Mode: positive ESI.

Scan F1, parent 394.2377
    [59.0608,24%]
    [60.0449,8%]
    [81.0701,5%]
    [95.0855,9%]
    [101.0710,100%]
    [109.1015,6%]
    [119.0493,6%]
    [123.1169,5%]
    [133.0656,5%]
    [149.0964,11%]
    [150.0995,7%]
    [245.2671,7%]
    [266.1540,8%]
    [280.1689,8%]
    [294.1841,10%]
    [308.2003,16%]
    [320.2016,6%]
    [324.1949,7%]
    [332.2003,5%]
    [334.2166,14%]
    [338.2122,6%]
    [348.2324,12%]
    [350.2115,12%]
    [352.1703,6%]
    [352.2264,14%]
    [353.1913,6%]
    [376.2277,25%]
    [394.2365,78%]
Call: Ion formula probably C25H32NO3+. Another ion of the same compound would help confirm this. Eluted at 262 s.

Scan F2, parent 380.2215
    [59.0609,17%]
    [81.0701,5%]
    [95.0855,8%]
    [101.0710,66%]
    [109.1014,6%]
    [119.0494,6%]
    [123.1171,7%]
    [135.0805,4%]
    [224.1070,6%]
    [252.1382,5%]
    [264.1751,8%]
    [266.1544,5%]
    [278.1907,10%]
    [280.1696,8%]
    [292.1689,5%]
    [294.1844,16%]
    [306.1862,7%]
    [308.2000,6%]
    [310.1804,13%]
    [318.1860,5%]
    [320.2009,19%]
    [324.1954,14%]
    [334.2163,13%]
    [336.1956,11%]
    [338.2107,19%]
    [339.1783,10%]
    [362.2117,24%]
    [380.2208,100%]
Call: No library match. No formula scored well. Losses from the precursor: H2O to 362.2117, C2H2O to 338.2107, CH2O2 to 334.2163, C2H4O2 to 320.2009. Low-mass fragments fit 135.0805 C9H11O+, 123.1171 C9H15+, 109.1014 C8H13+, 101.0710 C4H9N2O+, 95.0855 C7H11+, 81.0701 C6H9+, 59.0609 C2H7N2+. Eluted at 250 s.

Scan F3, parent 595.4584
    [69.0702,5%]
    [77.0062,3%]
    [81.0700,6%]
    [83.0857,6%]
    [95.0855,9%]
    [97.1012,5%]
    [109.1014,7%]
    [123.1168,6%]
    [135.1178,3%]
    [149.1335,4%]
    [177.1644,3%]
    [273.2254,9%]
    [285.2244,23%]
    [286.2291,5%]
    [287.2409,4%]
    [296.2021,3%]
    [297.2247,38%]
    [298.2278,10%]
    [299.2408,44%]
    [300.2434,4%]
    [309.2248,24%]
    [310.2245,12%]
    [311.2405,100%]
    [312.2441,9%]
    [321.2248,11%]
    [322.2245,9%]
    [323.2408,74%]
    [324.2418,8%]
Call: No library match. No formula scored well. Low-mass fragments fit 123.1168 C9H15+, 109.1014 C8H13+, 95.0855 C7H11+, 83.0857 C6H11+, 81.0700 C6H9+. Eluted at 291 s.

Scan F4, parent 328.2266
    [81.0701,17%] (C6H9+)
    [95.0855,21%] (C7H11+)
    [109.1012,14%] (C8H13+)
    [160.0758,18%] (C10H10NO+)
    [162.0914,19%] (C10H12NO+)
    [174.0914,24%] (C11H12NO+)
    [176.1071,16%] (C11H14NO+)
    [186.0914,13%] (C12H12NO+)
    [188.1073,19%] (C12H14NO+)
    [200.1071,14%] (C13H14NO+)
    [202.1227,26%] (C13H16NO+)
    [214.1229,12%] (C14H16NO+)
    [216.1385,44%] (C14H18NO+)
    [230.1540,29%] (C15H20NO+ (loss of C6H10O))
    [244.1697,25%] (C16H22NO+ (loss of C5H8O))
    [258.1850,31%] (C17H24NO+ (loss of C4H6O))
    [268.2063,11%] (C19H26N+ (loss of C2H4O2))
    [270.1850,23%] (C18H24NO+ (loss of C3H6O))
    [272.2005,35%] (C18H26NO+ (loss of C3H4O))
    [282.2218,10%] (C20H28N+ (loss of CH2O2))
    [283.2086,100%]
    [284.2003,15%] (C19H26NO+ (loss of C2H4O))
    [286.2160,76%] (C19H28NO+ (loss of C2H2O))
    [296.2003,34%] (C20H26NO+ (loss of CH4O))
    [300.2328,16%] (C20H30NO+ (loss of CO))
    [310.2155,86%] (C21H28NO+ (loss of H2O))
    [311.2195,10%]
    [328.2275,62%] (precursor)
Call: Likely formula C21H29NO2 ([M+H]+, ion C21H30NO2+). This scan alone may not settle the call. Eluted at 271 s.

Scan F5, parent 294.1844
    [81.0700,2%]
    [95.0855,3%]
    [109.1011,3%]
    [135.1167,2%]
    [146.0601,12%] (C9H8NO+)
    [146.0964,7%] (C10H12N+)
    [149.1325,3%]
    [160.0758,46%] (C10H10NO+)
    [160.1120,12%] (C11H14N+)
    [170.0965,3%]
    [174.0914,67%] (C11H12NO+)
    [174.1272,8%] (C12H16N+)
    [175.0946,3%]
    [188.1071,100%] (C12H14NO+)
    [189.1104,5%]
    [202.1226,44%] (C13H16NO+ (loss of C7H8))
    [203.1259,2%]
    [216.1384,3%]
    [245.2264,3%]
    [251.1301,5%]
    [265.1460,6%]
    [266.1903,5%] (C19H24N+ (loss of CO))
    [276.1730,2%]
    [294.1846,65%] (precursor)
Call: Likely formula C20H23NO ([M+H]+, ion C20H24NO+). Eluted at 279 s.

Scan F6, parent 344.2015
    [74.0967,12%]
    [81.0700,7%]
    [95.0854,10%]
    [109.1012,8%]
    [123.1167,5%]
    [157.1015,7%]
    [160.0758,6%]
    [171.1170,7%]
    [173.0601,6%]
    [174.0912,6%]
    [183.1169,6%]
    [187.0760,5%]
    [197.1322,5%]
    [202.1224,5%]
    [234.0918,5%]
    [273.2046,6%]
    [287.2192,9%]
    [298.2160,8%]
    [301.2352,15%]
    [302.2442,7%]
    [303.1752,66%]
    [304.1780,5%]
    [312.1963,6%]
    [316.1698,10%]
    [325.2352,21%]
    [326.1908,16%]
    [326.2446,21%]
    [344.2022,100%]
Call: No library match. No formula scored well. Losses from the precursor: H2O to 326.1908, C2H4 to 316.1698. Low-mass fragments fit 171.1170 C13H15+, 157.1015 C12H13+, 123.1167 C9H15+, 109.1012 C8H13+, 95.0854 C7H11+, 81.0700 C6H9+, 74.0967 C4H12N+. Eluted at 262 s.

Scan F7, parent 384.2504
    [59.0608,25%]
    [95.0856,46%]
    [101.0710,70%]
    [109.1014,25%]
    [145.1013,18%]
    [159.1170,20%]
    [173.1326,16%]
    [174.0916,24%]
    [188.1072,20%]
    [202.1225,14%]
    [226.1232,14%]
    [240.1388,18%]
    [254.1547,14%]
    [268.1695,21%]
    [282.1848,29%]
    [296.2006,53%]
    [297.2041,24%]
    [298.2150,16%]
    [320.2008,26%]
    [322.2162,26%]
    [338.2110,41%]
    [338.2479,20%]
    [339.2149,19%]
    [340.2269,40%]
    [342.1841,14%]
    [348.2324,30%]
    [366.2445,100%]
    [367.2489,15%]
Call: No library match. No formula scored well. Low-mass fragments fit 173.1326 C13H17+, 159.1170 C12H15+, 145.1013 C11H13+, 109.1014 C8H13+, 101.0710 C4H9N2O+, 95.0856 C7H11+, 59.0608 C2H7N2+. Eluted at 251 s.

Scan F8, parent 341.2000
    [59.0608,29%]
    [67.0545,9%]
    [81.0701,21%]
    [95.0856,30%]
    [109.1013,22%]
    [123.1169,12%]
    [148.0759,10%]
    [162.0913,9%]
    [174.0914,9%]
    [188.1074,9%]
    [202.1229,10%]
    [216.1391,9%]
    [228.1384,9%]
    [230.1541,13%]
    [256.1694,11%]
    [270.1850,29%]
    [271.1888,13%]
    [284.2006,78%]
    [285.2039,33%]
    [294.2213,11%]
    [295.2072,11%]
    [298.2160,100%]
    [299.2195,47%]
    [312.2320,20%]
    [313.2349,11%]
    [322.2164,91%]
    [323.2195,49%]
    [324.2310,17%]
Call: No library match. No formula scored well. Low-mass fragments fit 123.1169 C9H15+, 109.1013 C8H13+, 95.0856 C7H11+, 81.0701 C6H9+, 67.0545 C5H7+, 59.0608 C2H7N2+. Eluted at 256 s.

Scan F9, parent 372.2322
    [59.0609,9%]
    [69.0702,5%] (C5H9+)
    [74.0967,7%] (C4H12N+)
    [81.0700,7%] (C6H9+)
    [95.0856,9%] (C7H11+)
    [101.0709,18%]
    [109.1011,7%] (C8H13+)
    [119.0854,5%] (C9H11+)
    [123.1164,4%] (C9H15+)
    [145.1015,4%] (C11H13+)
    [157.1014,5%] (C12H13+)
    [160.0759,5%] (C10H10NO+)
    [171.1170,5%] (C13H15+)
    [185.1327,5%] (C14H17+)
    [197.1333,5%] (C15H17+)
    [211.1483,6%] (C16H19+)
    [225.1639,4%] (C17H21+)
    [228.1348,4%]
    [329.2664,5%]
    [330.1856,4%] (C23H24NO+ (loss of C3H6))
    [330.2771,5%]
    [331.2066,73%] (C24H27O+ (loss of C2H3N))
    [332.2091,7%]
    [344.2002,5%] (C24H26NO+ (loss of C2H4))
    [353.2670,8%]
    [354.2192,10%]
    [354.2785,11%]
    [372.2335,100%] (precursor)
Call: Ion formula probably C26H30NO+. Another ion of the same compound would help confirm this. Eluted at 291 s.

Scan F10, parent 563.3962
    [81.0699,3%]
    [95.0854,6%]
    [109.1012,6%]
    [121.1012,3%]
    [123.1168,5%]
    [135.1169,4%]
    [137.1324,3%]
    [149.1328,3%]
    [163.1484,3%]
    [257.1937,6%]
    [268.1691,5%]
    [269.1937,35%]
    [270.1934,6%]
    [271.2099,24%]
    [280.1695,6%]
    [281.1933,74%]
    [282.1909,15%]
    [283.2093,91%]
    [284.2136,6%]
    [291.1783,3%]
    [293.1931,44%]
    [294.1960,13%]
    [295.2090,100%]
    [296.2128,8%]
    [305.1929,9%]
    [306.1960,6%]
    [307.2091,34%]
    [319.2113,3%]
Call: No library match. No formula scored well. Low-mass fragments fit 109.1012 C8H13+, 95.0854 C7H11+. Eluted at 259 s.

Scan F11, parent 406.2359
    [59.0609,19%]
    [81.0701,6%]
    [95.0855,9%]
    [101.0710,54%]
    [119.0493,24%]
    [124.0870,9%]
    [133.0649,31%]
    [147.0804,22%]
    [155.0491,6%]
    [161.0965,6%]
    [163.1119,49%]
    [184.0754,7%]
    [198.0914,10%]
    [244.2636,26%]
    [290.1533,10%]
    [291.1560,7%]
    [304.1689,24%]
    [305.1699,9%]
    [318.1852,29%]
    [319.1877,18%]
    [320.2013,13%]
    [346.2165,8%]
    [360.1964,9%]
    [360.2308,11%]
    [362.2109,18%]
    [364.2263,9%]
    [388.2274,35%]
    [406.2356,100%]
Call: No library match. Ranked ion formulas (unconfirmed): C18H36N3O5S+ 0.19. Losses from the precursor: C2H2O to 364.2263, CH2O2 to 360.2308. Low-mass fragments fit 163.1119 C11H15O+, 124.0870 C6H10N3+, 101.0710 C4H9N2O+, 95.0855 C7H11+, 81.0701 C6H9+, 59.0609 C2H7N2+. Eluted at 258 s.

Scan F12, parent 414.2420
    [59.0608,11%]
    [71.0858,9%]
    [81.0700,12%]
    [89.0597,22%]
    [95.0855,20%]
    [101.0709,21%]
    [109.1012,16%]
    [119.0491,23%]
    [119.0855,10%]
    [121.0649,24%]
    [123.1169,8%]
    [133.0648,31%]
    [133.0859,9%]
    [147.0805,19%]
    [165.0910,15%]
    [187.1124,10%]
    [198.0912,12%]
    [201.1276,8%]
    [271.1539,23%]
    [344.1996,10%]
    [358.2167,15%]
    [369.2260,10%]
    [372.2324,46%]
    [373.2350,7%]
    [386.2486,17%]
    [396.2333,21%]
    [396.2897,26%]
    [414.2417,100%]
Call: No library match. No formula scored well. Losses from the precursor: CO to 386.2486, C2H2O to 372.2324. Low-mass fragments fit 133.0859 C6H13O3+, 123.1169 C9H15+, 121.0649 C8H9O+, 119.0855 C9H11+, 109.1012 C8H13+, 101.0709 C4H9N2O+, 95.0855 C7H11+, 89.0597 C4H9O2+, 81.0700 C6H9+, 71.0858 C5H11+, 59.0608 C2H7N2+. Often a marker: 133.0859 (polyethylene glycol unit), 89.0597 (polyethylene glycol unit); isomers are possible. Eluted at 294 s.

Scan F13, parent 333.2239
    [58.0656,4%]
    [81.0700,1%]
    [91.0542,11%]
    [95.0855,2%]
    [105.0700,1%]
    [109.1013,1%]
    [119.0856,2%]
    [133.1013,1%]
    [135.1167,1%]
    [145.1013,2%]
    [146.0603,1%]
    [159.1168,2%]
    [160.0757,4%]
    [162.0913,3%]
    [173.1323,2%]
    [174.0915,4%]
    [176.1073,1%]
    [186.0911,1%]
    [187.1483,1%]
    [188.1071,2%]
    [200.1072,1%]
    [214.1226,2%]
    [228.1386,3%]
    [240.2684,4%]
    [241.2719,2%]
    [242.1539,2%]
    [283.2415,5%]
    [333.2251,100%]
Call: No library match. No formula scored well. Low-mass fragments fit 173.1323 C13H17+, 159.1168 C12H15+, 145.1013 C11H13+, 135.1167 C10H15+, 133.1013 C10H13+, 119.0856 C9H11+, 109.1013 C8H13+, 105.0700 C8H9+, 95.0855 C7H11+, 91.0542 C7H7+, 81.0700 C6H9+, 58.0656 C3H8N+. Often a marker: 91.0542 (benzyl or tropylium); isomers are possible. Eluted at 292 s.

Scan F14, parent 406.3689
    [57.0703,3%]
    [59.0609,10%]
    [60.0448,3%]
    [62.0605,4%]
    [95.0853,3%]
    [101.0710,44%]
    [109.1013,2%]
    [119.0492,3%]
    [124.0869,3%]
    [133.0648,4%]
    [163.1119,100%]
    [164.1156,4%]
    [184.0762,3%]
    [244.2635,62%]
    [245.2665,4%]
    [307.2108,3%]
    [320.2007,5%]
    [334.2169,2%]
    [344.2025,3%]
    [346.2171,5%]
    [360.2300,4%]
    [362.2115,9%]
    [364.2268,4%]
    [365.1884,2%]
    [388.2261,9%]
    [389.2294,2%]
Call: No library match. No formula scored well. Low-mass fragments fit 163.1119 C11H15O+, 101.0710 C4H9N2O+, 59.0609 C2H7N2+. Eluted at 266 s.

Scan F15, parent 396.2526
    [59.0608,27%]
    [89.0598,16%]
    [95.0857,19%] (C7H11+)
    [101.0710,57%]
    [109.1014,16%] (C8H13+)
    [123.1170,12%] (C9H15+)
    [133.0651,14%] (C9H9O+)
    [145.1015,12%] (C11H13+)
    [200.1079,12%] (C13H14NO+)
    [214.1233,17%] (C14H16NO+)
    [228.1390,14%] (C15H18NO+)
    [240.1381,12%] (C16H18NO+)
    [280.1695,26%] (C19H22NO+)
    [294.1849,36%] (C20H24NO+)
    [295.1855,14%]
    [308.2003,59%] (C21H26NO+ (loss of C4H8O2))
    [309.2036,29%]
    [310.2163,12%] (C21H28NO+ (loss of C4H6O2))
    [332.2018,18%] (C23H26NO+ (loss of C2H8O2))
    [333.2058,12%]
    [334.2164,12%] (C23H28NO+ (loss of C2H6O2))
    [350.2126,40%] (C23H28NO2+ (loss of C2H6O))
    [350.2500,29%]
    [351.2170,17%]
    [352.2285,21%] (C23H30NO2+ (loss of C2H4O))
    [360.2338,16%] (C25H30NO+ (loss of 2 H2O))
    [378.2445,100%] (C25H32NO2+ (loss of H2O))
    [379.2487,12%]
Call: Ion formula probably C25H34NO3+. Eluted at 255 s.

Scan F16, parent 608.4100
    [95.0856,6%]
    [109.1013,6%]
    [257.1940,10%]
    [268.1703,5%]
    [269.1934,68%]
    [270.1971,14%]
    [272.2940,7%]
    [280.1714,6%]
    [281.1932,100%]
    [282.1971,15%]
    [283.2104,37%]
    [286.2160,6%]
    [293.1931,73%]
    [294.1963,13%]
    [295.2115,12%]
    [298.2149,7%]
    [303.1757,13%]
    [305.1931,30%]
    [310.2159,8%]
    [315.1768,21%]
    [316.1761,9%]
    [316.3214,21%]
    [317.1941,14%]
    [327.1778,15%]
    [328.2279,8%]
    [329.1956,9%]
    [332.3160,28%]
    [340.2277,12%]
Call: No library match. No formula scored well. Low-mass fragments fit 109.1013 C8H13+, 95.0856 C7H11+. Eluted at 253 s.

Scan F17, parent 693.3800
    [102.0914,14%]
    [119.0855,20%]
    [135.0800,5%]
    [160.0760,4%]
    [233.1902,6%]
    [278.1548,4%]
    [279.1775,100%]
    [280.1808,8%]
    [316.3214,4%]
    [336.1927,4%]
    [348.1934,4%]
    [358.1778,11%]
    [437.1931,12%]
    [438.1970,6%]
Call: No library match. No formula scored well. Low-mass fragments fit 119.0855 C9H11+, 102.0914 C5H12NO+. Eluted at 241 s.

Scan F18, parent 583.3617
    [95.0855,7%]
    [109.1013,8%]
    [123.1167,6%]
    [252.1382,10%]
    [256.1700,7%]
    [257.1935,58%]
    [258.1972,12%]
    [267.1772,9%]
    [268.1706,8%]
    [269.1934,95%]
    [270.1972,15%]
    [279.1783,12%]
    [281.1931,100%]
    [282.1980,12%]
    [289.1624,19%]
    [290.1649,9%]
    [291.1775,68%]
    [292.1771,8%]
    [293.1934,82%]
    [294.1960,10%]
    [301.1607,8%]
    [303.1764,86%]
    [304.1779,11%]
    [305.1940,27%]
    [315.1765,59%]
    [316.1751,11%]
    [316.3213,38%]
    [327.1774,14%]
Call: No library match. No formula scored well. Low-mass fragments fit 123.1167 C9H15+, 109.1013 C8H13+, 95.0855 C7H11+. Eluted at 249 s.

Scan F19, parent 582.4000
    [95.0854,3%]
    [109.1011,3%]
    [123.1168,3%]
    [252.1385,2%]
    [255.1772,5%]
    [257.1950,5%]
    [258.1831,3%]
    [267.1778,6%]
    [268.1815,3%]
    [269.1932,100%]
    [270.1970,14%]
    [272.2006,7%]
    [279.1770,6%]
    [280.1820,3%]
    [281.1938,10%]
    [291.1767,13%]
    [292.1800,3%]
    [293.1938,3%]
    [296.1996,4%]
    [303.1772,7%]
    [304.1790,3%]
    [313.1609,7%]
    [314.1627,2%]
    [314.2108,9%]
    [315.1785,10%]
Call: Ion formula probably C32H56NO8+. Another ion of the same compound would help confirm this. Some main peaks are unassigned, so the spectrum may be mixed. Eluted at 241 s.

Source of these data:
Source given for the study: environmental samples
Instrument: Q Exactive
Preparation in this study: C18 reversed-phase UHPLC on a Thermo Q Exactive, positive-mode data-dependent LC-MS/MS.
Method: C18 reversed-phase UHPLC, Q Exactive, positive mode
Study: EMP 500 Metabolomics
Accession: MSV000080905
